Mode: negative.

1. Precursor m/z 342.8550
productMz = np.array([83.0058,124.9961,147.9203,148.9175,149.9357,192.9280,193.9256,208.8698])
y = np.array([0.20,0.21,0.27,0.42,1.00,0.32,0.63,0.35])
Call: Likely inorganic or metal-containing ion. Confidence 0.80. Observed at 3.7 min. Energy setting: 21.5.

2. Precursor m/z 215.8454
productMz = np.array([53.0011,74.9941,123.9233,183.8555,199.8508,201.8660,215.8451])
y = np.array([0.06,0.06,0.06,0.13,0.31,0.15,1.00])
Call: Likely inorganic or metal-containing ion. Confidence 0.80. Observed at 3.7 min. Energy setting: 21.5.

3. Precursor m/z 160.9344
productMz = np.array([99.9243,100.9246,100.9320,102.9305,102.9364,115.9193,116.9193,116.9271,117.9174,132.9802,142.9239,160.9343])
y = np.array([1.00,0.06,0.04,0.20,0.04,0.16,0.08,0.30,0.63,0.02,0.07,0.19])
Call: Likely inorganic or metal-containing ion. Confidence 0.80. The spectrum may be mixed. Observed at 3.7 min. Energy setting: 21.5.

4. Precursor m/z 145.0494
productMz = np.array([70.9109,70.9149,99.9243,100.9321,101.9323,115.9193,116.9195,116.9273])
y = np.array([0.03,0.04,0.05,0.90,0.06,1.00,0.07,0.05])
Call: Likely inorganic or metal-containing ion. Confidence 0.80. The spectrum may be mixed. Observed at 3.7 min. Energy setting: 21.5.

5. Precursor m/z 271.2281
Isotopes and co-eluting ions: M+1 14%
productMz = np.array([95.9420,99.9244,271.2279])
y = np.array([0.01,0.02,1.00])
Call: Tentative composition C16H31O3-. A better scan would help confirm this. Observed at 3.7 min. Energy setting: 21.5.

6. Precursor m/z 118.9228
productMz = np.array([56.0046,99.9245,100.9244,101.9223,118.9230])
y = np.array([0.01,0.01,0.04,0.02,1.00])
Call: Likely inorganic or metal-containing ion. Confidence 0.80. Observed at 3.7 min. Energy setting: 21.5.

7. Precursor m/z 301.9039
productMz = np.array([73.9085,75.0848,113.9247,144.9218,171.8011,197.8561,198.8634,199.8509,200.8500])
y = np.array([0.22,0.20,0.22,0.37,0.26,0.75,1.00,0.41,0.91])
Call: Likely inorganic or metal-containing ion. Confidence 0.80. Observed at 3.7 min. Energy setting: 21.5.

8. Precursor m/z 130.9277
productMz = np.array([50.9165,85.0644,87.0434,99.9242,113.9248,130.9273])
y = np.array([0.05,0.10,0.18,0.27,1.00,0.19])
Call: Likely inorganic or metal-containing ion. Confidence 0.80. Observed at 3.7 min. Energy setting: 21.5.

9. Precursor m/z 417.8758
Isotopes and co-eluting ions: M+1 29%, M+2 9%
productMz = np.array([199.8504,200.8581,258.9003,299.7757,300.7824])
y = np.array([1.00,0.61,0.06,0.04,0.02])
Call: Likely inorganic or metal-containing ion. Confidence 0.80. Observed at 3.7 min. Energy setting: 21.5.

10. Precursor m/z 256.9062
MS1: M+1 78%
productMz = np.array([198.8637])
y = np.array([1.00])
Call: Likely inorganic or metal-containing ion. Confidence 0.65. Observed at 3.7 min. Energy setting: 21.5.

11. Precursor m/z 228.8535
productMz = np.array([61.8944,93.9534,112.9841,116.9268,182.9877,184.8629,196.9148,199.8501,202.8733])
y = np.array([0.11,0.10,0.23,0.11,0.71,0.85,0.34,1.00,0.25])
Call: Likely inorganic or metal-containing ion. Confidence 0.80. Observed at 3.7 min. Energy setting: 21.5.

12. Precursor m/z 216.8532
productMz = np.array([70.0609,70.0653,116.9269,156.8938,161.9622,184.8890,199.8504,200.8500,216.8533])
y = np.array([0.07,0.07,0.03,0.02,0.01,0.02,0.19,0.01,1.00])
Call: Likely inorganic or metal-containing ion. Confidence 0.80. Observed at 3.7 min. Energy setting: 21.5.

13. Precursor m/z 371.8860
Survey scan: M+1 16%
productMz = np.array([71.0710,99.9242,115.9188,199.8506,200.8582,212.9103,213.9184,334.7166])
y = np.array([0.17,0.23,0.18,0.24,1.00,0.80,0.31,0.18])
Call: Likely inorganic or metal-containing ion. Confidence 0.80. Observed at 3.7 min. Energy setting: 21.5.

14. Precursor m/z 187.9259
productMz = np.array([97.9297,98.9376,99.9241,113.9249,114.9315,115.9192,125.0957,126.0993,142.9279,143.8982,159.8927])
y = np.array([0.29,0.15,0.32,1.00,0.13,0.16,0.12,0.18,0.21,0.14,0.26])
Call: Likely inorganic or metal-containing ion. Confidence 0.80. Observed at 3.7 min. Energy setting: 21.5.

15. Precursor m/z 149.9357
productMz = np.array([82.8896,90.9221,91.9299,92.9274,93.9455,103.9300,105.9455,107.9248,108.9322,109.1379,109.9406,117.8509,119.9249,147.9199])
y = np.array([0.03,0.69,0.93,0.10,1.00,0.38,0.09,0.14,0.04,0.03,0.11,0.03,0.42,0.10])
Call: Likely inorganic or metal-containing ion. Confidence 0.80. Observed at 3.7 min. Energy setting: 21.5.

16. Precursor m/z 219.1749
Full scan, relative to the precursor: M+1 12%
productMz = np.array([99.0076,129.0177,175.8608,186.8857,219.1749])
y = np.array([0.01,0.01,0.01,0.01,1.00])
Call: Tentative composition C15H23O-. A better scan would help confirm this. Observed at 3.7 min. Energy setting: 21.5.

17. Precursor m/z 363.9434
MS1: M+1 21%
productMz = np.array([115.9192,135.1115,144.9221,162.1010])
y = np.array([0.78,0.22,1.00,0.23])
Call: Likely inorganic or metal-containing ion. Confidence 0.65. Observed at 3.7 min. Energy setting: 21.5.

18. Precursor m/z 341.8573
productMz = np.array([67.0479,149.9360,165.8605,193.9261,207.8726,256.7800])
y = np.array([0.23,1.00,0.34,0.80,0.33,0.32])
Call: Likely inorganic or metal-containing ion. A better scan would help confirm this. Confidence 0.78. Observed at 3.7 min. Energy setting: 21.5.

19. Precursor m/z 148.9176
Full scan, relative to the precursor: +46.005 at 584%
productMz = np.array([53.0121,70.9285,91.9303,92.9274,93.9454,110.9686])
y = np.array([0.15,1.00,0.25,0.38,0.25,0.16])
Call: Likely inorganic or metal-containing ion. Confidence 0.65. Observed at 3.7 min. Energy setting: 21.5.

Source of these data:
Sample origin: Solanum lycopersicum
Instrument: Thermo Q Exactive Plus Orbitrap
Method: C30 reversed phase, negative mode
Treatment: hypoxia (48 h waterlogging)
Material: roots
Strain: Moneymaker
Extract: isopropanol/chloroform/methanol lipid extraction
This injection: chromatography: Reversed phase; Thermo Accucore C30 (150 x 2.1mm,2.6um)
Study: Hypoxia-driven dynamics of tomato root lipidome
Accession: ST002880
